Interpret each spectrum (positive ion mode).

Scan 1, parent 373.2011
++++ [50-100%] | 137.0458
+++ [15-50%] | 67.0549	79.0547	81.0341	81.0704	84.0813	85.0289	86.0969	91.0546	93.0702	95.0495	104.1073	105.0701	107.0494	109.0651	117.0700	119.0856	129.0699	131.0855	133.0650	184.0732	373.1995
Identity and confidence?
By mass alone: 131.0855 C10H11+, 129.0699 C10H9+, 119.0856 C9H11+, 117.0700 C9H9+, 109.0651 C7H9O+, 107.0494 C7H7O+, 105.0701 C8H9+, 104.1073 C5H14NO+, 95.0495 C6H7O+, 93.0702 C7H9+, 91.0546 C7H7+, 86.0969 C5H12N+, 85.0289 C4H5O2+, 84.0813 C5H10N+, 81.0704 C6H9+, 81.0341 C5H5O+, 79.0547 C6H7+, 67.0549 C5H7+. Formula candidates: C23H25N4O+ 0.41. Elutes at 138 s.

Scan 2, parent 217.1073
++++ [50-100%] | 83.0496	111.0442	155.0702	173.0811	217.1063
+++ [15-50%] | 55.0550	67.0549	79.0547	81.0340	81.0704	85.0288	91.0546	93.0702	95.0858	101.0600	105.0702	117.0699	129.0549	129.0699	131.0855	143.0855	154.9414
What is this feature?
C10H17O5+; most likely C10H16O5 as [M+H]+. No structure assigned. A better scan would help confirm this. Elutes at 139 s.
Annotated peaks: m/z 217.1063 precursor; m/z 173.0811 C8H13O4+ (loss of C2H4O); m/z 155.0702 C8H11O3+ (loss of C2H6O2); m/z 129.0549 C6H9O3+ (loss of C4H8O2); m/z 117.0699 C9H9+ (loss of CH8O5); m/z 111.0442 C6H7O2+ (loss of C4H10O3); m/z 105.0702 C8H9+ (loss of C2H8O5); m/z 101.0600 C5H9O2+ (loss of C5H8O3); m/z 95.0858 C7H11+ (loss of C3H6O5); m/z 93.0702 C7H9+ (loss of C3H8O5); m/z 91.0546 C7H7+ (loss of C3H10O5); m/z 85.0288 C4H5O2+ (loss of C6H12O3); m/z 83.0496 C5H7O+ (loss of C5H10O4); m/z 81.0704 C6H9+ (loss of C4H8O5); m/z 81.0340 C5H5O+ (loss of C5H12O4); m/z 79.0547 C6H7+ (loss of C4H10O5); m/z 67.0549 C5H7+ (loss of C5H10O5); m/z 55.0550 C4H7+ (loss of C6H10O5)
Possible structures (probability): 30% Lactone G (AA-DEG), O=C1CCCCC(=O)OCCOCCO1 as [M+H]+; 11% bis(2-hydroxyethyl) hexanedioate, O=C(CCCCC(=O)OCCO)OCCO as [M+H-H2O]+; 59% not listed

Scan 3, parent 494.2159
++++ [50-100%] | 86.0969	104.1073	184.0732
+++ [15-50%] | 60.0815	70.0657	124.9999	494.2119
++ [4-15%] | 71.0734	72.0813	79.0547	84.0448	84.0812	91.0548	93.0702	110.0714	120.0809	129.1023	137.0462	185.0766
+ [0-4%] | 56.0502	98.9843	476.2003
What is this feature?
By mass alone: 120.0809 C8H10N+, 110.0714 C5H8N3+, 104.1073 C5H14NO+, 86.0969 C5H12N+, 84.0812 C5H10N+, 84.0448 C4H6NO+, 72.0813 C4H10N+, 70.0657 C4H8N+, 60.0815 C3H10N+. Elutes at 136 s.

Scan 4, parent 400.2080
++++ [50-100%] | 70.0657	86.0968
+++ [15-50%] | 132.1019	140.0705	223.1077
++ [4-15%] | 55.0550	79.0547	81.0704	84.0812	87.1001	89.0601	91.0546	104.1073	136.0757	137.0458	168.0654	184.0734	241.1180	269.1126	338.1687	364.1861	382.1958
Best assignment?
By mass alone: 104.1073 C5H14NO+, 91.0546 C7H7+, 89.0601 C4H9O2+, 86.0968 C5H12N+, 84.0812 C5H10N+, 81.0704 C6H9+, 79.0547 C6H7+, 70.0657 C4H8N+, 55.0550 C4H7+. Formula candidates: C18H30N3O7+ 0.21. Elutes at 137 s.

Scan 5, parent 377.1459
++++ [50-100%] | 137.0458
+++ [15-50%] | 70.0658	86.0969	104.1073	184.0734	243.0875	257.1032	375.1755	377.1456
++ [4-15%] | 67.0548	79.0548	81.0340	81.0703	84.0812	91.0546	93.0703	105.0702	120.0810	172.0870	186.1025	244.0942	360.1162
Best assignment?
[M+H]+ of C17H20N4O6; best candidate, uncertain: Riboflavin, Cc1cc2nc3c(=O)[nH]c(=O)nc-3n(CC(O)C(O)C(O)CO)c2cc1C. Elutes at 138 s.
Annotated peaks: m/z 377.1456 precursor; m/z 244.0942 C9H14N3O5+ (loss of C8H7NO); m/z 186.1025 C11H12N3+ (loss of C6H9NO6); m/z 172.0870 C10H10N3+; m/z 120.0810 C8H10N+; m/z 105.0702 C8H9+; m/z 104.1073 C5H14NO+; m/z 93.0703 C7H9+; m/z 91.0546 C7H7+; m/z 86.0969 C5H12N+; m/z 84.0812 C5H10N+; m/z 81.0703 C6H9+; m/z 81.0340 C5H5O+; m/z 79.0548 C6H7+; m/z 70.0658 C4H8N+; m/z 67.0548 C5H7+
Possible structures for C17H20N4O6 [M+H]+ (probability): 61% Riboflavin, Cc1cc2nc3c(=O)[nH]c(=O)nc-3n(CC(O)C(O)C(O)CO)c2cc1C; 6% Cc1cc2nc3[nH]c(=O)n(CC(O)C(O)C(O)CO)c(=O)c3nc2cc1C; 6% Cc1cc(CC(O)C(O)C(O)CO)c2nc3[nH]c(=O)[nH]c(=O)c3nc2c1C; 3% Cc1ccc2nc3c(=O)[nH]c(=O)nc-3n(CC(O)C(O)C(O)CO)c2c1C; 24% not listed

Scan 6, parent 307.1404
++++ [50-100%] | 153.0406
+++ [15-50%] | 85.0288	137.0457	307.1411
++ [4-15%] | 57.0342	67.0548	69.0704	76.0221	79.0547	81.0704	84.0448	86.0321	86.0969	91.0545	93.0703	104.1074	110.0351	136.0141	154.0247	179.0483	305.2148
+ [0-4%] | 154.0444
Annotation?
By mass alone: 110.0351 C4H4N3O+, 104.1074 C5H14NO+, 91.0545 C7H7+, 85.0288 C4H5O2+, 84.0448 C4H6NO+, 79.0547 C6H7+, 69.0704 C5H9+, 67.0548 C5H7+. Elutes at 135 s.

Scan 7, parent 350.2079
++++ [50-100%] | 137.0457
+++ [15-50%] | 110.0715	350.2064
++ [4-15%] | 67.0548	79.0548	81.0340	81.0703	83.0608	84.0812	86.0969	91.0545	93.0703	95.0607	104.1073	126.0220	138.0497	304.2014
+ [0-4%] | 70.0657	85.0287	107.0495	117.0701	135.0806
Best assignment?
By mass alone: 110.0715 C5H8N3+, 91.0545 C7H7+, 86.0969 C5H12N+, 81.0340 C5H5O+. Elutes at 134 s.

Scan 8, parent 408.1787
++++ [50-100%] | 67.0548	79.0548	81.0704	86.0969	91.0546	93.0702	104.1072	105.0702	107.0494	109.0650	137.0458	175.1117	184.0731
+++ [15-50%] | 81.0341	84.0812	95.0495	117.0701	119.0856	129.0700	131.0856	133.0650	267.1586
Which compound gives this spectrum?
By mass alone: 131.0856 C10H11+, 129.0700 C10H9+, 119.0856 C9H11+, 117.0701 C9H9+, 105.0702 C8H9+, 104.1072 C5H14NO+, 95.0495 C6H7O+, 93.0702 C7H9+, 91.0546 C7H7+, 86.0969 C5H12N+, 84.0812 C5H10N+, 81.0704 C6H9+, 81.0341 C5H5O+, 79.0548 C6H7+, 67.0548 C5H7+. Formula candidates: C24H26NO5+ 0.36. Elutes at 138 s.

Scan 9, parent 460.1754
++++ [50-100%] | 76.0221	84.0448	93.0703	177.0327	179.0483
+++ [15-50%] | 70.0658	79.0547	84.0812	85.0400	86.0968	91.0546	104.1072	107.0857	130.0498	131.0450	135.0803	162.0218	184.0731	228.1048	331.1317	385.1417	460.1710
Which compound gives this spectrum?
Best ion formula, uncertain: C19H30N3O8S+. Elutes at 136 s.
Annotated peaks: m/z 460.1710 precursor; m/z 331.1317 C14H23N2O5S+ (loss of C5H7NO3); m/z 228.1048 C11H18NO2S+; m/z 162.0218 C5H8NO3S+; m/z 135.0803 C9H11O+; m/z 131.0450 C4H7N2O3+; m/z 130.0498 C5H8NO3+; m/z 107.0857 C8H11+; m/z 104.1072 C5H14NO+; m/z 93.0703 C7H9+; m/z 91.0546 C7H7+; m/z 86.0968 C5H12N+; m/z 85.0400 C3H5N2O+; m/z 84.0812 C5H10N+; m/z 84.0448 C4H6NO+; m/z 79.0547 C6H7+; m/z 76.0221 C2H6NS+; m/z 70.0658 C4H8N+
Possible structures for C19H29N3O8S [M+H]+ (probability): 18% CCC=CC=CC(CC(=O)O)SCC(NC(=O)CCC(N)C(=O)O)C(=O)NCC(=O)O (in silico); 82% not listed

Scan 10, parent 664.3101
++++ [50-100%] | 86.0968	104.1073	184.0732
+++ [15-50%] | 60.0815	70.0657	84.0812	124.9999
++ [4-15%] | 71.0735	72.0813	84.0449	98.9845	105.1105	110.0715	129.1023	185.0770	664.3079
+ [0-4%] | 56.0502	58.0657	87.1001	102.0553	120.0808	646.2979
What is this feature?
By mass alone: 110.0715 C5H8N3+, 104.1073 C5H14NO+, 86.0968 C5H12N+, 84.0812 C5H10N+, 84.0449 C4H6NO+, 72.0813 C4H10N+, 70.0657 C4H8N+, 60.0815 C3H10N+. Elutes at 135 s.

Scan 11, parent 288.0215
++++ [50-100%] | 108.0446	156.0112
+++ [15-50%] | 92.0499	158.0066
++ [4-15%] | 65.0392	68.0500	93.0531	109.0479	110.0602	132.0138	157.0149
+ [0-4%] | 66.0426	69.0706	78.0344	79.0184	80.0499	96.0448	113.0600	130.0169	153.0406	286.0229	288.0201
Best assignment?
[M+H]+ of C10H10ClN3O3S; best candidate, uncertain: Cc1onc(NS(=O)(=O)c2ccc(N)cc2)c1Cl. A better scan would help confirm this. Elutes at 136 s.
Annotated peaks: m/z 288.0201 precursor; m/z 156.0112 C6H6NO2S+ (loss of C4H5ClN2O); m/z 110.0602 C6H8NO+ (loss of C4H3ClN2O2S); m/z 108.0446 C6H6NO+ (loss of C4H5ClN2O2S); m/z 92.0499 C6H6N+ (loss of C4H5ClN2O3S); m/z 68.0500 C4H6N+; m/z 65.0392 C5H5+
Possible structures for C10H10ClN3O3S [M+H]+ (probability): 55% Cc1onc(NS(=O)(=O)c2ccc(N)cc2)c1Cl; 45% not listed

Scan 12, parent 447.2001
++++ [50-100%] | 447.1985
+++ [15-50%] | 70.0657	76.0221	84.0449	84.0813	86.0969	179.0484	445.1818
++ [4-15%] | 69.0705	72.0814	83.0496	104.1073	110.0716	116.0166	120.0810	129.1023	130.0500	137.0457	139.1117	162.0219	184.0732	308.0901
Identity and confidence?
By mass alone: 130.0500 C5H8NO3+, 120.0810 C8H10N+, 110.0716 C5H8N3+, 104.1073 C5H14NO+, 86.0969 C5H12N+, 84.0813 C5H10N+, 84.0449 C4H6NO+, 83.0496 C5H7O+, 72.0814 C4H10N+, 70.0657 C4H8N+, 69.0705 C5H9+. Elutes at 133 s.

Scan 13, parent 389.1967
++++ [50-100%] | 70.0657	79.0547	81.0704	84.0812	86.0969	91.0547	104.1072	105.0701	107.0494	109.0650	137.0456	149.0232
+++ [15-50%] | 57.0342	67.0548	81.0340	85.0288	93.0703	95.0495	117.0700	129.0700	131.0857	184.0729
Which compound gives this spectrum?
By mass alone: 131.0857 C10H11+, 129.0700 C10H9+, 117.0700 C9H9+, 107.0494 C7H7O+, 105.0701 C8H9+, 104.1072 C5H14NO+, 95.0495 C6H7O+, 93.0703 C7H9+, 91.0547 C7H7+, 86.0969 C5H12N+, 85.0288 C4H5O2+, 84.0812 C5H10N+, 81.0704 C6H9+, 81.0340 C5H5O+, 79.0547 C6H7+, 70.0657 C4H8N+, 67.0548 C5H7+, 57.0342 C3H5O+. Elutes at 134 s.

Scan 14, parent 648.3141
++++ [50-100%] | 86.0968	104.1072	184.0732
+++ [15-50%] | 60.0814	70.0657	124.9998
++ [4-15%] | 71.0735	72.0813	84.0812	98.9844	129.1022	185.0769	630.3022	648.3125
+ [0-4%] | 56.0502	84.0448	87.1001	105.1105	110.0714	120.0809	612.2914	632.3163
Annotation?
By mass alone: 104.1072 C5H14NO+, 86.0968 C5H12N+, 84.0812 C5H10N+, 72.0813 C4H10N+, 70.0657 C4H8N+, 60.0814 C3H10N+. Elutes at 136 s.

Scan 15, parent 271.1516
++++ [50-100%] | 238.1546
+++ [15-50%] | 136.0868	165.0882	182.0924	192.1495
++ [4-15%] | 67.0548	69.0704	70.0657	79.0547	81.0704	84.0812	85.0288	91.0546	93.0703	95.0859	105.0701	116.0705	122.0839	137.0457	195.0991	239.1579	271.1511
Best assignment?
By mass alone: 136.0868 C7H10N3+, 105.0701 C8H9+, 93.0703 C7H9+, 91.0546 C7H7+, 84.0812 C5H10N+, 81.0704 C6H9+, 79.0547 C6H7+, 69.0704 C5H9+, 67.0548 C5H7+. Elutes at 137 s.

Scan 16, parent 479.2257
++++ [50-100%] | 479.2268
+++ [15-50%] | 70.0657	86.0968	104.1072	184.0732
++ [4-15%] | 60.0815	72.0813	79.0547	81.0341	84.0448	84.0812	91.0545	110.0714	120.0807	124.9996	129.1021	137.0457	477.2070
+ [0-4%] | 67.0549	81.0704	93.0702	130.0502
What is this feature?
By mass alone: 130.0502 C5H8NO3+, 120.0807 C8H10N+, 110.0714 C5H8N3+, 104.1072 C5H14NO+, 93.0702 C7H9+, 91.0545 C7H7+, 86.0968 C5H12N+, 84.0812 C5H10N+, 84.0448 C4H6NO+, 81.0704 C6H9+, 81.0341 C5H5O+, 79.0547 C6H7+, 72.0813 C4H10N+, 70.0657 C4H8N+, 67.0549 C5H7+, 60.0815 C3H10N+. Elutes at 137 s.

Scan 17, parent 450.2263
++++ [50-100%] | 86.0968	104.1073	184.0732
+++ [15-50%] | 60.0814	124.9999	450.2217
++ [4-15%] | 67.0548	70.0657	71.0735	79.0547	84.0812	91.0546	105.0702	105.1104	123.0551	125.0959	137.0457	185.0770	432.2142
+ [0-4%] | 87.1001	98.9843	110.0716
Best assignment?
By mass alone: 104.1073 C5H14NO+, 91.0546 C7H7+, 86.0968 C5H12N+, 70.0657 C4H8N+, 60.0814 C3H10N+. Elutes at 138 s.

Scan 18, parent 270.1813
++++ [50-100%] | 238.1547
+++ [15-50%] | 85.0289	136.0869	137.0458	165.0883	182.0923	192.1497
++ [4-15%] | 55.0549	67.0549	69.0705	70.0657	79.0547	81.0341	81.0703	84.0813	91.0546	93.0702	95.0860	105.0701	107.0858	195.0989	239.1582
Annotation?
By mass alone: 136.0869 C7H10N3+, 107.0858 C8H11+, 105.0701 C8H9+, 95.0860 C7H11+, 93.0702 C7H9+, 91.0546 C7H7+, 85.0289 C4H5O2+, 84.0813 C5H10N+, 81.0703 C6H9+, 81.0341 C5H5O+, 79.0547 C6H7+, 70.0657 C4H8N+, 69.0705 C5H9+, 67.0549 C5H7+, 55.0549 C4H7+. Elutes at 138 s.

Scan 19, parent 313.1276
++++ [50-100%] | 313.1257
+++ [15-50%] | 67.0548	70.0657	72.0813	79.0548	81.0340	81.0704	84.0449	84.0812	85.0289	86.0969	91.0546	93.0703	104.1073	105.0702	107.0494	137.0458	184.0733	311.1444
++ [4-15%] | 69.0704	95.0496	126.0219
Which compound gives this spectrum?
By mass alone: 107.0494 C7H7O+, 105.0702 C8H9+, 104.1073 C5H14NO+, 95.0496 C6H7O+, 93.0703 C7H9+, 91.0546 C7H7+, 86.0969 C5H12N+, 85.0289 C4H5O2+, 84.0812 C5H10N+, 84.0449 C4H6NO+, 81.0704 C6H9+, 81.0340 C5H5O+, 79.0548 C6H7+, 72.0813 C4H10N+, 70.0657 C4H8N+, 69.0704 C5H9+, 67.0548 C5H7+. Elutes at 134 s.

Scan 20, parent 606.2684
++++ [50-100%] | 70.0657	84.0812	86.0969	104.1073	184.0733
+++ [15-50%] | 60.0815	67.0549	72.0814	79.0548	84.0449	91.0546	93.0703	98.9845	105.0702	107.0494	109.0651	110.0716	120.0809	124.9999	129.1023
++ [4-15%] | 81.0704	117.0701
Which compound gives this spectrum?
By mass alone: 120.0809 C8H10N+, 117.0701 C9H9+, 110.0716 C5H8N3+, 109.0651 C7H9O+, 107.0494 C7H7O+, 105.0702 C8H9+, 104.1073 C5H14NO+, 93.0703 C7H9+, 91.0546 C7H7+, 86.0969 C5H12N+, 84.0812 C5H10N+, 84.0449 C4H6NO+, 81.0704 C6H9+, 79.0548 C6H7+, 72.0814 C4H10N+, 70.0657 C4H8N+, 67.0549 C5H7+, 60.0815 C3H10N+. Elutes at 136 s.

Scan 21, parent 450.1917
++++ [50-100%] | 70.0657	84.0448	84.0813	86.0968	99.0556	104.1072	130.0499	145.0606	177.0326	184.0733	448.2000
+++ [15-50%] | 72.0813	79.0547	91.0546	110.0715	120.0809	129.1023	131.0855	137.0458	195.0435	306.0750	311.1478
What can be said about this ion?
By mass alone: 145.0606 C5H9N2O3+, 131.0855 C10H11+, 130.0499 C5H8NO3+, 120.0809 C8H10N+, 110.0715 C5H8N3+, 104.1072 C5H14NO+, 99.0556 C4H7N2O+, 91.0546 C7H7+, 86.0968 C5H12N+, 84.0813 C5H10N+, 84.0448 C4H6NO+, 79.0547 C6H7+, 72.0813 C4H10N+, 70.0657 C4H8N+. Elutes at 134 s.

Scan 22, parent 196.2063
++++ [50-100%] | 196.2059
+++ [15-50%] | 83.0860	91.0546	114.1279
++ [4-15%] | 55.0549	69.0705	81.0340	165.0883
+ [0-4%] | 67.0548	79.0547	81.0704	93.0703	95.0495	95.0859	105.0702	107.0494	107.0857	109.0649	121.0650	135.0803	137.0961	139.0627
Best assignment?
C13H26N+; most likely C13H25N as [M+H]+. No structure assigned. Elutes at 137 s.
Annotated peaks: m/z 196.2059 precursor; m/z 114.1279 C7H16N+ (loss of C6H10); m/z 107.0857 C8H11+ (loss of C5H15N); m/z 95.0859 C7H11+ (loss of C6H15N); m/z 93.0703 C7H9+ (loss of C6H17N); m/z 83.0860 C6H11+ (loss of C7H15N); m/z 81.0704 C6H9+ (loss of C7H17N); m/z 79.0547 C6H7+ (loss of C7H19N); m/z 69.0705 C5H9+ (loss of C8H17N); m/z 67.0548 C5H7+ (loss of C8H19N); m/z 55.0549 C4H7+ (loss of C9H19N)
Possible structures for C13H25N [M+H]+ (probability): 15% N,N-Dicyclohexylmethylamine, CN(C1CCCCC1)C1CCCCC1; 85% not listed

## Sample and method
Organism or sample type: Mus musculus
MS platform: Q Exactive
Sample metadata: extract: methanol-water (1:1); material: heart slices; latitude and longitude as deposited: 35.19 N, 97.44 W; method: C8 column, positive mode, Q Exactive
Study: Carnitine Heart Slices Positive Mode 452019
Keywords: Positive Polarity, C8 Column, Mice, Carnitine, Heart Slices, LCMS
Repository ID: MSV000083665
